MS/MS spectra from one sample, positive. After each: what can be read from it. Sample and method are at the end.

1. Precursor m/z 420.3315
major: 227.2005 [C14H27O2+]	283.2625 [C18H35O2+]	284.2655
minor: 255.2317 [C16H31O2+]
Ion C22H46NO6+, likely [M+NH4]+ of C22H42O6; structure open. (p = 0.89). Elutes at 476 s.
Possible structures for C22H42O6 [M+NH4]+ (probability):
2-[2-(2-hexadecanoyloxyethoxy)ethoxy]acetic acid, CCCCCCCCCCCCCCCC(=O)OCCOCCOCC(=O)O 0.37
Span 40, CCCCCCCCCCCCCCCC(=O)OCC(O)C1OCC(O)C1O 0.08
other 0.55

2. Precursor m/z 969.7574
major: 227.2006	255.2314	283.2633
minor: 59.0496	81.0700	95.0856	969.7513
Small ions: 81.0700 C6H9+, 59.0496 C3H7O+. Elutes at 564 s.

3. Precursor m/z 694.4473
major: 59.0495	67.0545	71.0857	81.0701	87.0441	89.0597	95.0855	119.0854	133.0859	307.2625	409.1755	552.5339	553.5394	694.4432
Small ions: 119.0854 C9H11+, 95.0855 C7H11+, 89.0597 C4H9O2+, 87.0441 C4H7O2+, 81.0701 C6H9+, 71.0857 C5H11+, 67.0545 C5H7+, 59.0495 C3H7O+. Possible markers: 89.0597 (polyethylene glycol unit). Elutes at 473 s.

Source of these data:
Organism or sample type: Homo sapiens
Mass spectrometer: Q Exactive
Study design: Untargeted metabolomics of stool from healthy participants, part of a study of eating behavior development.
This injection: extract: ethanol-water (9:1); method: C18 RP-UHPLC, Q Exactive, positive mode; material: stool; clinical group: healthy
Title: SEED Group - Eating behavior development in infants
